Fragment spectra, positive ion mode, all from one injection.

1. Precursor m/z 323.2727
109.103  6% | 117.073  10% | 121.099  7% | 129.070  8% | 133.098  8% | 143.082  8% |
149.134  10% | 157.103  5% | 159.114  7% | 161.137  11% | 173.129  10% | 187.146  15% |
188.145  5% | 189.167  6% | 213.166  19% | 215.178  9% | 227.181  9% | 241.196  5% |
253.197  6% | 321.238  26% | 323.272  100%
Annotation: Composition C24H35+; not identified further. Another ion of the same compound would help confirm this. tR 7.7 min.

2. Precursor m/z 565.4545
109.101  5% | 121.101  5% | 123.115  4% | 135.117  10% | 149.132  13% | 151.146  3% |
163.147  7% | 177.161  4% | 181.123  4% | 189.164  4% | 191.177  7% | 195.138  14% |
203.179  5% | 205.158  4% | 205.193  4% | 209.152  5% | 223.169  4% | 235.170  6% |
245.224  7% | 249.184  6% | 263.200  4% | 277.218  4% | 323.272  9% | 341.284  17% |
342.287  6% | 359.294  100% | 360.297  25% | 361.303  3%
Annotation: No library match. No confident formula. Fragments with one fitting formula: 149.132 C11H17+, 135.117 C10H15+, 121.101 C9H13+, 109.101 C8H13+. tR 7.7 min.

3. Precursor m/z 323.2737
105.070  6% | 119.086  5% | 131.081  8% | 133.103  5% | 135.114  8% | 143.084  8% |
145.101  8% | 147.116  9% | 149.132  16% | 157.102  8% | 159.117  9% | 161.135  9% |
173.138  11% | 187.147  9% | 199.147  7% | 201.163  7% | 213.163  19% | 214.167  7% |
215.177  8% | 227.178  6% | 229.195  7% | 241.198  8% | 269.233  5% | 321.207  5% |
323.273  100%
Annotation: Tentative composition C24H35+. (p = 0.61). tR 7.8 min.
Structure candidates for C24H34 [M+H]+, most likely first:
  C=C1C=C2CCC3C(=CCC4(C)C(C(=C)CC)CCC34)C2(C)CC1 14%
  C=C1C=C2C(=C)CC3C(CCC4(C)C(C(=C)C)CCC34)C2(C)CC1 7%
  C=CCC1CCC2C3CC(=C)C4=CC(=C)CCC4(C)C3CCC12C 7%
  something else 72%
Fragment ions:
  105.070 C8H9+
  119.086 C9H11+
  145.101 C11H13+ (loss of C13H22)
  149.132 C11H17+ (loss of C13H18)
  157.102 C12H13+ (loss of C12H22)
  159.117 C12H15+ (loss of C12H20)
  187.147 C14H19+ (loss of C10H16)
  199.147 C15H19+ (loss of C9H16)
  201.163 C15H21+ (loss of C9H14)
  213.163 C16H21+ (loss of C8H14)
  227.178 C17H23+ (loss of C7H12)
  229.195 C17H25+ (loss of C7H10)
  323.273 precursor

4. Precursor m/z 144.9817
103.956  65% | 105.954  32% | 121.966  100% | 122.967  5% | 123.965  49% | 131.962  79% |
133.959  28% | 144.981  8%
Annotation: Likely inorganic or metal-containing ion. (p = 0.80). tR 7.8 min.

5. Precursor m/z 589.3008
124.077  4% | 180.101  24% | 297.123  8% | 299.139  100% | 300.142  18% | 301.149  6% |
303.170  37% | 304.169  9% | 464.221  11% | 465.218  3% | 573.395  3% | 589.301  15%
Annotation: Tentatively C=CC1=C(C)C(Cc2[nH]c(Cc3[nH]c(C=C4NC(=O)C(C)=C4CC)c(C)c3CCC(=O)O)c(CCC(=O)O)c2C)NC1=O or a related isomer (C33H40N4O6, [M+H]+). (p = 0.51). tR 7.9 min.
Fragment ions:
  180.101 C10H14NO2+
  297.123 C17H17N2O3+
  299.139 C17H19N2O3+
  301.149 C12H21N4O5+
  303.170 C17H23N2O3+
  304.169 C21H22NO+
  464.221 C31H30NO3+ (loss of C2H11N3O3)
  589.301 precursor

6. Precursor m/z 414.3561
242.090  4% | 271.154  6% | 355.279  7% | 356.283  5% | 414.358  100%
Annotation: Tentative composition C24H48NO4+. This scan alone may not settle the call. tR 7.9 min.

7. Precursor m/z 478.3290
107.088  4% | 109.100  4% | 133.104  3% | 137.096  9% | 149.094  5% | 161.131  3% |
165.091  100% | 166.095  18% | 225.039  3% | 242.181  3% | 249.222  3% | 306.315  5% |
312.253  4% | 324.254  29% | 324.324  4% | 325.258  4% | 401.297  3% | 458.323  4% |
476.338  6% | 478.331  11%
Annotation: Probably LPE O-19:2, C24H48NO6P, as [M+H]+. This scan alone may not settle the call. (p = 0.81). tR 8.0 min.
Fragment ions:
  137.096 C9H13O+
  165.091 C10H13O2+
  306.315 C21H40N+ (loss of C3H9O6P)
  312.253 C18H34NO3+ (loss of C6H15O3P)
  324.254 C19H34NO3+ (loss of C5H15O3P)
  478.331 precursor

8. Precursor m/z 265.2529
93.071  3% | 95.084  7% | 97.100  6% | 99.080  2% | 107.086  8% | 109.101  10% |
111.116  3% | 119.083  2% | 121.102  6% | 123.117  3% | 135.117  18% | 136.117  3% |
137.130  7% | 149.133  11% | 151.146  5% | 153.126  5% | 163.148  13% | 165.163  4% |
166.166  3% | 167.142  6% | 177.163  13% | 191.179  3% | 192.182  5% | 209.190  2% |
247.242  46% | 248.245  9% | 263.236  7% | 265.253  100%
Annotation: Composition C18H33O+; not identified further. (p = 1.00). tR 8.1 min.
Fragment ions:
  93.071 C7H9+ (loss of C11H24O)
  97.100 C7H13+ (loss of C11H20O)
  99.080 C6H11O+ (loss of C12H22)
  107.086 C8H11+ (loss of C10H22O)
  109.101 C8H13+ (loss of C10H20O)
  111.116 C8H15+ (loss of C10H18O)
  121.102 C9H13+ (loss of C9H20O)
  123.117 C9H15+ (loss of C9H18O)
  135.117 C10H15+ (loss of C8H18O)
  149.133 C11H17+ (loss of C7H16O)
  163.148 C12H19+ (loss of C6H14O)
  165.163 C12H21+ (loss of C6H12O)
  167.142 C11H19O+ (loss of C7H14)
  177.163 C13H21+ (loss of C5H12O)
  191.179 C14H23+ (loss of C4H10O)
  209.190 C14H25O+ (loss of C4H8)
  247.242 C18H31+ (loss of H2O)
  265.253 precursor

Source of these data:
Organism or sample type: Homo sapiens
Acquired on: maXis
Study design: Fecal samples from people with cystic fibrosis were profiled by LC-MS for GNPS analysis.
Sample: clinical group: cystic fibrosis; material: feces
Dataset: CF Fecal study
Repository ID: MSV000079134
